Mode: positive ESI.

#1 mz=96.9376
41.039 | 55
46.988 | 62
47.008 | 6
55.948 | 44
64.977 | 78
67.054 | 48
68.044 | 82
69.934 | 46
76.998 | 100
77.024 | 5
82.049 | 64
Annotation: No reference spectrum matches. No confident formula.

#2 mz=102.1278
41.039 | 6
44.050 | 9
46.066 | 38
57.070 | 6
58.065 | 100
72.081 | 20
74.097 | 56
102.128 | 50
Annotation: Main product ions: 74.097 C4H12N+, 58.065 C3H8N+. Likely Triethylamine, CCN(CC)CC (C6H15N, [M+H]+). Class: Organonitrogen compounds.
Candidates for C6H15N [M+H]+, with the chance of each: 0.80 Triethylamine, CCN(CC)CC | 0.20 none of these

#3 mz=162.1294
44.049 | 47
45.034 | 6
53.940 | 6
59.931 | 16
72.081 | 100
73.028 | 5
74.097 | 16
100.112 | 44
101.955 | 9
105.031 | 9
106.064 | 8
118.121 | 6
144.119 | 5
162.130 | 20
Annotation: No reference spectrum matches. No confident formula. Low-mass fragments fit 100.112 C6H14N+, 72.081 C4H10N+, 44.049 C2H6N+.

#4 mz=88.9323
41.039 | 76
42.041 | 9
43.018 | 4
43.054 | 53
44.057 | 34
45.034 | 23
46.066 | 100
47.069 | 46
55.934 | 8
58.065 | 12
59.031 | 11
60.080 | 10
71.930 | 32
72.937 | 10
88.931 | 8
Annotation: Likely iron adduct ion: FeHO2+.

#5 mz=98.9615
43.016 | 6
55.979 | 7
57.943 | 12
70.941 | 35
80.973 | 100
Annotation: Likely inorganic or metal-containing ion.

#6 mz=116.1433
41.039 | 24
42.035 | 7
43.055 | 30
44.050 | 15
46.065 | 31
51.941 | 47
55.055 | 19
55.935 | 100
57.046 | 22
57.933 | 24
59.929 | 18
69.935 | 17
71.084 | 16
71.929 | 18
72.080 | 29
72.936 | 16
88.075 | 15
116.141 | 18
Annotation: C7H18N+; most likely C7H17N as [M+H]+. No structure assigned. Some main peaks are unassigned, so the spectrum may be mixed.

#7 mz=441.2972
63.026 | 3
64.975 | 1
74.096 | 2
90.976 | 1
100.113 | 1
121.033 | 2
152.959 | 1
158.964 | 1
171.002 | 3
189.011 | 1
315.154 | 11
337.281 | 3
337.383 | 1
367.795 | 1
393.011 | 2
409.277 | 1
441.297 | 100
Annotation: Ion formula probably C26H42NaO4+. The call may need more than this one scan.

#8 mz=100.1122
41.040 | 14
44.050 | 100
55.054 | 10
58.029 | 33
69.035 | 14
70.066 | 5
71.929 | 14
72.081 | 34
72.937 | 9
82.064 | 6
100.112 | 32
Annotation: Ion formula probably C6H14N+. The call may need more than this one scan.
Candidates for C6H13N [M+H]+, with the chance of each: 0.09 CC1CCCCN1 | 0.05 Cyclohexylamine, NC1CCCCC1 | 0.86 none of these

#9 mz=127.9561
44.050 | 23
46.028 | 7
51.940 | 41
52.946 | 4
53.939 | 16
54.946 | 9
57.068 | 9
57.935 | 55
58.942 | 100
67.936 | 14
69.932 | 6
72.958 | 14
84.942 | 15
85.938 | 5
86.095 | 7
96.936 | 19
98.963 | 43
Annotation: Likely inorganic or metal-containing ion.

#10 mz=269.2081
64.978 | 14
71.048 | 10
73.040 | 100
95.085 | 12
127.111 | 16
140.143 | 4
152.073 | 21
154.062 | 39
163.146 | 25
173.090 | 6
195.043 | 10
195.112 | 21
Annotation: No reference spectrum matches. No confident formula.

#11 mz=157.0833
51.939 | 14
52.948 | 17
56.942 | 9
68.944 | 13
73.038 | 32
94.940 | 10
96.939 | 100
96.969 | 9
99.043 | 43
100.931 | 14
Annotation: Likely inorganic or metal-containing ion. This scan alone may not settle the call.

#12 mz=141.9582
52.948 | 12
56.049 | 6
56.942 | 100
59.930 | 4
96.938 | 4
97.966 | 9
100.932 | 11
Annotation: Likely inorganic or metal-containing ion.

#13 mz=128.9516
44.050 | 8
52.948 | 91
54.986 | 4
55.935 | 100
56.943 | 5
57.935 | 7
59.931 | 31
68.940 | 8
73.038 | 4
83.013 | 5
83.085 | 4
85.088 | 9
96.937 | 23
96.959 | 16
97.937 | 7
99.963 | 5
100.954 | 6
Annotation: Likely inorganic or metal-containing ion.

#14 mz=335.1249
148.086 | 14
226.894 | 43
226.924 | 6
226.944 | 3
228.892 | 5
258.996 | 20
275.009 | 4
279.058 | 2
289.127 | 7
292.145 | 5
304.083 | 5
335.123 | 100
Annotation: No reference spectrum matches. No confident formula. Losses from the precursor: CH5N to 304.083. Low-mass fragments fit 148.086 C8H10N3+.

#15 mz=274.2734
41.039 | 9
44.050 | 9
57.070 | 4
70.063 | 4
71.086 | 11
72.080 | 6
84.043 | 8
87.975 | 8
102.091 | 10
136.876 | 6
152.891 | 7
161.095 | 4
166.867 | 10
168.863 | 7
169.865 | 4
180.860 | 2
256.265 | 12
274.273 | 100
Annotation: Main product ions: 102.091 C5H12NO+, 71.086 C5H11+, 44.050 C2H6N+. Ion formula probably C16H36NO2+.

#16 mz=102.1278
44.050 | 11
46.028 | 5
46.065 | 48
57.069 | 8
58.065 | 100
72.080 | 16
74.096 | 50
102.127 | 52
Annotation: Likely Triethylamine, CCN(CC)CC (C6H15N, [M+H]+).
Candidates for C6H15N [M+H]+, with the chance of each: 0.80 Triethylamine, CCN(CC)CC | 0.20 none of these

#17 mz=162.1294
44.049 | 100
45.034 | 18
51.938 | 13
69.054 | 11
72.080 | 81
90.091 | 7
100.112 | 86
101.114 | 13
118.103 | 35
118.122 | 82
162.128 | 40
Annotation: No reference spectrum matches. No confident formula. Low-mass fragments fit 100.112 C6H14N+, 72.080 C4H10N+, 44.049 C2H6N+.

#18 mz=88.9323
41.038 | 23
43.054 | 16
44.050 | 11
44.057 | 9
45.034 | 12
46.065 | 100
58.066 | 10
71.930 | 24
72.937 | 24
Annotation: Likely iron adduct ion: FeHO2+.

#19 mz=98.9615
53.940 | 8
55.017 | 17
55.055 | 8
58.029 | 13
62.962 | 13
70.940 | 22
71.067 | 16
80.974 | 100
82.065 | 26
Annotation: Likely inorganic or metal-containing ion.

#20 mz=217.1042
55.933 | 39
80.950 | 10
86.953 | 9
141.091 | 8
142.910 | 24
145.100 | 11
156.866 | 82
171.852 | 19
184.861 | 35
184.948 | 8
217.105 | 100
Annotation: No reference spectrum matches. No confident formula. Low-mass fragments fit 145.100 C11H13+.

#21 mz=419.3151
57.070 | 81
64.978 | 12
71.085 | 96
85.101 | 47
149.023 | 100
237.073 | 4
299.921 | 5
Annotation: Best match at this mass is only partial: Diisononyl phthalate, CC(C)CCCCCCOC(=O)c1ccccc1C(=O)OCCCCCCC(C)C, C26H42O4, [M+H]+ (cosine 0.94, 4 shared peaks). Tentative formulas, best first: C26H43O4+ (69% of fragment height). The first would be C26H42O4 as [M+H]+. Low-mass fragments fit 85.101 C6H13+, 71.085 C5H11+, 57.070 C4H9+.

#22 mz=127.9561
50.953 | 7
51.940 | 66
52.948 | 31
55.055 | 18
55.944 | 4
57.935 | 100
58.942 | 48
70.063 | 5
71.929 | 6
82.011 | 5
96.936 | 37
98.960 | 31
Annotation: Likely inorganic or metal-containing ion.

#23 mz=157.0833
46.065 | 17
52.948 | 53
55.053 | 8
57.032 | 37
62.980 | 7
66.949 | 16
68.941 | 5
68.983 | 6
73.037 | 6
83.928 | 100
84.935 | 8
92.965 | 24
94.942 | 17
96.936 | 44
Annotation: Likely inorganic or metal-containing ion.

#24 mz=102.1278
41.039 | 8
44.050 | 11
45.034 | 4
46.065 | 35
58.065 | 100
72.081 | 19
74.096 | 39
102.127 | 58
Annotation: Likely Triethylamine, CCN(CC)CC (C6H15N, [M+H]+).
Candidates for C6H15N [M+H]+, with the chance of each: 0.80 Triethylamine, CCN(CC)CC | 0.20 none of these

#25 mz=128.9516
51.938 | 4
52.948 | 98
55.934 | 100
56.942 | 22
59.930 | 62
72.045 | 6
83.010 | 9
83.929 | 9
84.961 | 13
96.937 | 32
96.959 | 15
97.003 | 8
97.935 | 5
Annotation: Likely inorganic or metal-containing ion.

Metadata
Organism or sample type: Homo sapiens
Acquired on: 6545 Q-TOF LC/MS
Project: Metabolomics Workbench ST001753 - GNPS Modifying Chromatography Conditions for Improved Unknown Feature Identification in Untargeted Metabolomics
